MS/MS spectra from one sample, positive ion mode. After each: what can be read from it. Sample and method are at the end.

{"id": 1, "selectedIonMz": 463.1726, "chargeState": "1+", "peak_list": [[107.0491, 0.26, "C7H7O+"], [133.0647, 0.75, "C9H9O+"], [145.0647, 0.13, "C10H9O+"], [251.1790, 0.17, "C19H23+"], [253.0856, 0.91, "C16H13O3+"], [261.0907, 0.32, "C18H13O2+"], [269.1895, 0.46], [279.1012, 1.00, "C18H15O3+"], [287.2000, 0.42], [295.0963, 0.27, "C18H15O4+"], [303.1953, 0.13], [391.1322, 0.21, "C27H19O3+ (H8O4 lost)"], [409.1420, 0.26, "C27H21O4+ (3 H2O lost)"], [427.1540, 0.37, "C27H23O5+ (2 H2O lost)"]]}
Tentative composition C27H27O7+. It comes off at 4.6 min.

{"id": 2, "selectedIonMz": 449.1937, "chargeState": "1+", "peak_list": [[85.0649, 0.05, "C5H9O+"], [95.0854, 0.04, "C7H11+"], [107.0492, 0.12, "C7H7O+"], [125.0961, 0.04], [133.0647, 1.00, "C9H9O+"], [145.0647, 0.08, "C10H9O+"], [187.0749, 0.04], [239.1068, 0.11, "C16H15O2+"], [253.1957, 0.04], [254.1960, 0.06], [271.2056, 0.10], [272.2079, 0.19], [281.1146, 0.04], [431.2397, 0.04]]}
Likely formula C27H28O6 ([M+H]+, ion C27H29O6+). It comes off at 4.7 min.

{"id": 3, "selectedIonMz": 229.1649, "chargeState": "1+", "peak_list": [[85.0284, 0.13, "C4H5O2+"], [93.0699, 0.12, "C7H9+"], [95.0855, 0.63, "C7H11+"], [109.1012, 0.33, "C8H13+"], [113.9635, 0.22], [115.0866, 0.39, "C5H11N2O+"], [119.0853, 0.23], [131.9743, 0.11], [137.0962, 0.33], [155.1066, 0.85], [164.9844, 1.00], [188.0001, 0.42], [199.0081, 0.12], [209.0600, 0.58]]}
Composition C10H21N4O2+; not identified further. This scan alone may not settle the call. It comes off at 4.7 min.
Candidates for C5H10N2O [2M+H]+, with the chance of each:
  N-Nitrosopiperidine (NPIP), O=NN1CCCCC1 15%
  1,3-Dimethyl-2-imidazolidinone, CN1CCN(C)C1=O 6%
  not listed 79%

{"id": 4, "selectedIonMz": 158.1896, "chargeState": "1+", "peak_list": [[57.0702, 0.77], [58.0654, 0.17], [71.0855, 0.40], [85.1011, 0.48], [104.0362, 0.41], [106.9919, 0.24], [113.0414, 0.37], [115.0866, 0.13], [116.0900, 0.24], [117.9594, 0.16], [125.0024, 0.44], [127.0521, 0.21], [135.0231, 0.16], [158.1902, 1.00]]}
Composition C10H24N+; not identified further. It comes off at 4.7 min.

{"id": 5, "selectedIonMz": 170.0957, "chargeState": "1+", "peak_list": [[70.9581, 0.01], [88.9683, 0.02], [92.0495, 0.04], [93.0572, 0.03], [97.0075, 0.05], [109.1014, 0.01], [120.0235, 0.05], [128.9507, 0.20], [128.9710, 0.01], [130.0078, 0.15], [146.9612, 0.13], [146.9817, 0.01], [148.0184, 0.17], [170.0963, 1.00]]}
Tentative composition C12H12N+. It comes off at 4.7 min.

{"id": 6, "selectedIonMz": 477.2822, "chargeState": "1+", "peak_list": [[81.0700, 0.34, "C6H9+"], [99.0441, 0.27, "C5H7O2+"], [109.1016, 0.22, "C8H13+"], [121.1011, 0.28, "C9H13+"], [145.1017, 0.32, "C11H13+"], [249.1644, 0.27, "C19H21+"], [267.1744, 0.85, "C19H23O+"], [269.1888, 0.36, "C19H25O+"], [285.1843, 0.86, "C19H25O2+"], [303.1951, 0.28, "C19H27O3+"], [423.2512, 0.43, "C27H35O4+ (3 H2O lost)"], [441.2624, 0.78, "C27H37O5+ (2 H2O lost)"], [458.2906, 0.94], [459.2878, 1.00]]}
Tentative composition C27H41O7+. This scan alone may not settle the call. It comes off at 4.8 min.

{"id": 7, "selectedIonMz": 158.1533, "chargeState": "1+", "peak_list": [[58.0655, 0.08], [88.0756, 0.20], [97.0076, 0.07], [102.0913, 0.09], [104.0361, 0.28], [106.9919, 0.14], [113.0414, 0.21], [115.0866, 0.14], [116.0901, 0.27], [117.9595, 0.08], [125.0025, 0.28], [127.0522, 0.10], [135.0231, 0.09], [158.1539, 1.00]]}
Tentative composition C9H20NO+. Possibly formed in the source. It comes off at 4.8 min.

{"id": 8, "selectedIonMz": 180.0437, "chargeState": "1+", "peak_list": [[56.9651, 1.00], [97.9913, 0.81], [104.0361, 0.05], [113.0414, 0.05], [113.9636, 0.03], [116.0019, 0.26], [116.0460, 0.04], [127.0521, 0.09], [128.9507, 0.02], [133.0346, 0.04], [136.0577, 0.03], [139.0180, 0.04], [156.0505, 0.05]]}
Probably not a sample metabolite as such: calcium adduct ion, CaC6H10N3O+. It comes off at 4.8 min.

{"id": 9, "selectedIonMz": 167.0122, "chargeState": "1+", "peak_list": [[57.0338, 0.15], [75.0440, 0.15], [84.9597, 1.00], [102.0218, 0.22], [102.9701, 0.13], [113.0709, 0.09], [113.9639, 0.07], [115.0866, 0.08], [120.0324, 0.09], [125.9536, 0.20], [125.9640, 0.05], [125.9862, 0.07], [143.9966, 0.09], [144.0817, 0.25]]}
Probably not a sample metabolite as such: calcium adduct ion, CaC5H7N2O2+. It comes off at 4.9 min.

{"id": 10, "selectedIonMz": 281.1159, "chargeState": "1+", "peak_list": [[84.9596, 0.10], [95.0855, 0.02], [107.0491, 0.07, "C7H7O+"], [133.0647, 1.00, "C9H9O+"], [149.0597, 0.11, "C9H9O2+"], [189.0541, 0.03], [199.0389, 0.20, "C12H7O3+ (C6H10 lost)"], [217.0494, 0.61], [235.0600, 0.07], [235.1114, 0.02], [240.0651, 0.08], [245.0960, 0.08, "C18H13O+ (2 H2O lost)"], [263.1064, 0.24, "C18H15O2+ (H2O lost)"], [281.1158, 0.13, "precursor"]]}
Composition C18H17O3+; not identified further. It comes off at 4.9 min.
Candidates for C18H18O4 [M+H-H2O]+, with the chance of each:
  Enterolactone, O=C1OCC(Cc2cccc(O)c2)C1Cc1cccc(O)c1 30%
  not listed 70%

{"id": 11, "selectedIonMz": 115.0861, "chargeState": "1+", "peak_list": [[56.0498, 0.03, "C3H6N+ (C2H5NO lost)"], [58.0654, 0.23, "C3H8N+ (C2H3NO lost)"], [71.0291, 0.03], [80.0342, 0.01], [87.0916, 0.15, "C4H11N2+ (CO lost)"], [91.0012, 0.01], [91.9994, 0.01], [115.0865, 1.00, "precursor"]]}
[M+H]+ of C5H10N2O; best candidate, uncertain: 1,3-Dimethyl-2-imidazolidinone, CN1CCN(C)C1=O. It comes off at 4.9 min.
Candidates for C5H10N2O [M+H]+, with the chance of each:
  1,3-Dimethyl-2-imidazolidinone, CN1CCN(C)C1=O 68%
  1-methylpiperazin-2-one, CN1CCNCC1=O 7%
  not listed 25%

{"id": 12, "selectedIonMz": 611.3407, "chargeState": "1+", "peak_list": [[108.0806, 0.05, "C7H10N+"], [126.0912, 0.02], [150.0913, 0.21, "C9H12NO+"], [168.1018, 1.00, "C9H14NO2+"], [233.1647, 0.03], [275.1749, 0.27, "C16H23N2O2+"], [293.1854, 0.27, "C16H25N2O3+"]]}
Tentative composition C33H47N4O7+. Class: Tetrapyrroles and derivatives. This scan alone may not settle the call. It comes off at 4.9 min.

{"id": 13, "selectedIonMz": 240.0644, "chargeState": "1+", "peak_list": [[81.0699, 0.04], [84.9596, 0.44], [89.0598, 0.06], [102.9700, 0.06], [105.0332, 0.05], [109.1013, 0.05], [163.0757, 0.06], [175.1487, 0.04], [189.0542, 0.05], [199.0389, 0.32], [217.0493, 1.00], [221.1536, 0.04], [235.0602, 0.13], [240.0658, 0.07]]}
Probably not a sample metabolite as such: calcium adduct ion, CaC8H14N3O3+. It comes off at 4.9 min.

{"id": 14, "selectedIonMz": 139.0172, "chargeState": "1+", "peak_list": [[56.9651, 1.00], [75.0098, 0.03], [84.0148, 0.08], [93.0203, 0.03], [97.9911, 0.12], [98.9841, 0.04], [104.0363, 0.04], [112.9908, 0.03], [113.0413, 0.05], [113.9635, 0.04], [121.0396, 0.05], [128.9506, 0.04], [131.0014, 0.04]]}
Probably not a sample metabolite as such: calcium adduct ion, CaC4H7N2O+. It comes off at 5.0 min.

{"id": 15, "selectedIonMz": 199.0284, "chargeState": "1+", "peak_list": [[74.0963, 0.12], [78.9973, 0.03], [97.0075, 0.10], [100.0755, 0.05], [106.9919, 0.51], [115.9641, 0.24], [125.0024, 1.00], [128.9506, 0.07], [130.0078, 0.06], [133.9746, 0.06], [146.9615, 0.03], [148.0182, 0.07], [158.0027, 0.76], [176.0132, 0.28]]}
Reads as inorganic or metal-containing ion. This scan alone may not settle the call. It comes off at 5.0 min.

{"id": 16, "selectedIonMz": 447.3442, "chargeState": "1+", "peak_list": [[145.1014, 0.12, "C11H13+"], [147.1164, 0.12, "C11H15+"], [165.0909, 0.11, "C10H13O2+"], [251.1785, 0.18], [253.1941, 0.31], [269.1894, 0.41], [271.2051, 1.00, "C19H27O+"], [287.2002, 0.44, "C19H27O2+"], [289.2155, 0.12, "C19H29O2+"], [393.2784, 0.11], [411.2886, 0.12], [428.2400, 0.13], [429.2462, 0.11], [429.3004, 0.22]]}
Tentative composition C28H47O4+. It comes off at 5.0 min.

{"id": 17, "selectedIonMz": 259.1429, "chargeState": "1+", "peak_list": [[122.0600, 0.07, "C7H8NO+"], [131.0014, 0.03], [138.0913, 0.03], [149.0121, 0.10], [177.0070, 0.11], [189.1018, 0.09, "C11H13N2O+ (C4H6O lost)"], [203.1184, 0.03], [214.1224, 0.06, "C14H16NO+ (CH3NO lost)"], [216.1404, 0.08], [223.0481, 0.04], [230.1052, 0.03], [231.1490, 0.95, "C14H19N2O+ (CO lost)"], [242.1159, 0.04], [259.1439, 1.00, "precursor"]]}
Tentative composition C15H19N2O2+. It comes off at 5.0 min.

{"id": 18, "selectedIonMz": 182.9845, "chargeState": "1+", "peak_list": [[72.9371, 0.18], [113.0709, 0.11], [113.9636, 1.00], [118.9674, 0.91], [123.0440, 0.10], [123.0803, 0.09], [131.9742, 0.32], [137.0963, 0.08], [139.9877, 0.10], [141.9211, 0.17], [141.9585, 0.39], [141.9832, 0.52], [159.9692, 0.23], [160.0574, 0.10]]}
Reads as inorganic or metal-containing ion. It comes off at 5.0 min.

{"id": 19, "selectedIonMz": 455.2232, "chargeState": "1+", "peak_list": [[95.0854, 0.04, "C7H11+"], [101.0597, 0.03, "C5H9O2+"], [107.0853, 0.05, "C8H11+"], [119.0853, 0.03, "C9H11+"], [121.1011, 0.05, "C9H13+"], [125.0961, 0.04, "C8H13O+"], [135.1165, 0.04, "C10H15+"], [145.1006, 0.03, "C11H13+"], [159.1161, 0.03, "C12H15+"], [189.1117, 0.05, "C9H17O4+"], [211.0938, 0.56, "C9H16NaO4+"], [245.1379, 0.13, "C12H21O5+"], [267.1202, 0.40, "C12H20NaO5+"], [455.2231, 1.00, "precursor"]]}
Tentative composition C21H36NaO9+. It comes off at 5.0 min.

{"id": 20, "selectedIonMz": 185.1529, "chargeState": "1+", "peak_list": [[69.0699, 0.48, "C5H9+"], [81.0700, 0.29, "C6H9+"], [83.0855, 0.56, "C6H11+"], [84.9597, 0.58], [93.0698, 0.38, "C7H9+ (C4H12O2 lost)"], [107.0854, 0.27, "C8H11+ (C3H10O2 lost)"], [111.0803, 0.25, "C7H11O+ (C4H10O lost)"], [115.0867, 0.37], [120.9648, 0.39], [121.1011, 0.26, "C9H13+ (C2H8O2 lost)"], [143.9190, 0.30], [149.1327, 1.00, "C11H17+ (2 H2O lost)"], [163.0182, 0.35], [167.1428, 0.42, "C11H19O+ (H2O lost)"]]}
[M+H]+ of C11H20O2; probably delta-Undecalactone, CCCCCCC1CCCC(=O)O1 or a near isomer. It comes off at 5.1 min.
Candidates, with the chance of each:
  delta-Undecalactone, CCCCCCC1CCCC(=O)O1 as [M+H]+ 15%
  11-hydroxyundecanoic acid, O=C(O)CCCCCCCCCCO as [M+H-H2O]+ 6%
  CCCCCCC1(C)CCC(=O)O1 as [M+H]+ 4%
  not listed 75%

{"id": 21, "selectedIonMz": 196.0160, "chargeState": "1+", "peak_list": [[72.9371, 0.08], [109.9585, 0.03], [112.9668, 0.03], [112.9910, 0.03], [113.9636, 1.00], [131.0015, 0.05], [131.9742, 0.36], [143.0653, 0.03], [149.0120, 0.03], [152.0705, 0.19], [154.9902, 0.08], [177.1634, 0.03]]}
Probably not a sample metabolite as such: iron adduct ion, FeC6H10N3O+. It comes off at 5.1 min.

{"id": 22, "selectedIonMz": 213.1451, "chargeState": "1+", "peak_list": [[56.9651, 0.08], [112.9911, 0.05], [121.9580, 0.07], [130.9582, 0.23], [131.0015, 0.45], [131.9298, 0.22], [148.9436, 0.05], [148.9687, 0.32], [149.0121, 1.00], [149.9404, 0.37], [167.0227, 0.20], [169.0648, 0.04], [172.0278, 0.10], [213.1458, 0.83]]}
Reads as inorganic or metal-containing ion. This scan alone may not settle the call. It comes off at 5.1 min.

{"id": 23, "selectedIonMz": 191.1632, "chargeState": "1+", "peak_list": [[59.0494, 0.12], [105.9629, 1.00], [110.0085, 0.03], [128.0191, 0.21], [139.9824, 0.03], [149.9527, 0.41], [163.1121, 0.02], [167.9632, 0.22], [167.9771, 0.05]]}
Tentative composition C10H23O3+. The call may need more than this one scan. Much of the strong signal is not assigned to this ion. It comes off at 5.1 min.

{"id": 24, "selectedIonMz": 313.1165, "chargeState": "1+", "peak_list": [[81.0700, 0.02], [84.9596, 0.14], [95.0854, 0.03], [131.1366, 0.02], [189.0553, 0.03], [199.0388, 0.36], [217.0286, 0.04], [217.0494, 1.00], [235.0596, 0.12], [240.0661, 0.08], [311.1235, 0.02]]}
Candidate ion formulas, none certain: C17H17N2O4+ (score 0.84, explains 72%). Top candidate: [M+H]+ of C17H16N2O4. If C17H17N2O4+: fragment formulas: 240.0661 C14H10NO3+, 217.0494 C12H9O4+, 199.0388 C12H7O3+. It comes off at 5.1 min.

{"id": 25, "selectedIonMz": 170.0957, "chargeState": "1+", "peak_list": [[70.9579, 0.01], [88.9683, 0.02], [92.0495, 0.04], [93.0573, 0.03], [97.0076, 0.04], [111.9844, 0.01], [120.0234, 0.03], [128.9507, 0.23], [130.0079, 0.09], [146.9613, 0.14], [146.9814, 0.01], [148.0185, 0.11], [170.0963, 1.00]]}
Tentative composition C12H12N+. It comes off at 5.2 min.

{"id": 26, "selectedIonMz": 187.1320, "chargeState": "1+", "peak_list": [[57.0338, 0.13, "C3H5O+"], [57.0702, 0.15, "C4H9+"], [85.1011, 0.53, "C6H13+"], [88.0215, 0.12], [89.0598, 0.06, "C4H9O2+ (C6H10O lost)"], [95.0856, 0.08, "C7H11+ (C3H8O3 lost)"], [113.0960, 0.48, "C7H13O+ (C3H6O2 lost)"], [113.9638, 0.02], [131.1069, 0.14, "C7H15O2+ (C3H4O lost)"], [144.0549, 0.04], [144.0825, 0.02], [163.0189, 0.02], [164.9846, 0.11], [187.1330, 1.00, "precursor"]]}
[M+H-H2O]+ of C10H20O4; best candidate, uncertain: [(2R)-2,3-dihydroxypropyl] heptanoate, CCCCCCC(=O)OCC(O)CO. It comes off at 5.2 min.
Candidates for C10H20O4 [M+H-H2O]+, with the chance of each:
  [(2R)-2,3-dihydroxypropyl] heptanoate, CCCCCCC(=O)OCC(O)CO 50%
  1,3-dihydroxypropan-2-yl heptanoate, CCCCCCC(=O)OC(CO)CO 5%
  not listed 45%

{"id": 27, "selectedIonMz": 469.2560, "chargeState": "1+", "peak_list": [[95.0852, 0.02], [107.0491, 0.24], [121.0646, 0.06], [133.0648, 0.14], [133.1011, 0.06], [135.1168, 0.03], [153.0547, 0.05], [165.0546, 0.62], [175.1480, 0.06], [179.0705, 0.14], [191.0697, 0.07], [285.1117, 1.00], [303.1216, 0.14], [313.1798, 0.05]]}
Candidate ion formulas, none certain: C28H37O6+ (score 0.86, explains 98%); C20H41N2O8S+ (score 0.10, explains 98%). If C28H37O6+: fragment formulas: 313.1798 C20H25O3+, 303.1216 C17H19O5+, 285.1117 C17H17O4+, 191.0697 C11H11O3+, 179.0705 C10H11O3+, 175.1480 C13H19+, 165.0546 C9H9O3+, 153.0547 C8H9O3+, 133.1011 C10H13+, 133.0648 C9H9O+, 121.0646 C8H9O+, 107.0491 C7H7O+. It comes off at 5.3 min.

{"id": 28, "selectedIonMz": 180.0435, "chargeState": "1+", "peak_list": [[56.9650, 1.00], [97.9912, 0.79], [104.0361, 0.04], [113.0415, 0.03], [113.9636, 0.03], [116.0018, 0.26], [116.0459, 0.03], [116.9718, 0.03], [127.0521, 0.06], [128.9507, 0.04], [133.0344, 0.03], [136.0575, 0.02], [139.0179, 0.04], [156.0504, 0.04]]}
Probably not a sample metabolite as such: calcium adduct ion, CaC6H10N3O+. It comes off at 5.3 min.

{"id": 29, "selectedIonMz": 115.0860, "chargeState": "1+", "peak_list": [[56.0498, 0.02, "C3H6N+ (C2H5NO lost)"], [58.0654, 0.22, "C3H8N+ (C2H3NO lost)"], [71.0291, 0.01], [87.0916, 0.14, "C4H11N2+ (CO lost)"], [115.0865, 1.00, "precursor"]]}
[M+H]+ of C5H10N2O; best candidate, uncertain: 1,3-Dimethyl-2-imidazolidinone, CN1CCN(C)C1=O. It comes off at 5.3 min.
Candidates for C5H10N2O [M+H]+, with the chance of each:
  1,3-Dimethyl-2-imidazolidinone, CN1CCN(C)C1=O 68%
  1-methylpiperazin-2-one, CN1CCNCC1=O 7%
  not listed 25%

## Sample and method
Organism: Ovis aries
Mass spectrometer: Q Exactive
Study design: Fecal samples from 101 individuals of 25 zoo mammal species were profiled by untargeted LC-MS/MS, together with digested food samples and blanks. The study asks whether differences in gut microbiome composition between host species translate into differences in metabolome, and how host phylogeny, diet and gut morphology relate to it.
Method: LC-MS/MS, Q Exactive, DDA
Extract: 50% methanol
Material: feces
Data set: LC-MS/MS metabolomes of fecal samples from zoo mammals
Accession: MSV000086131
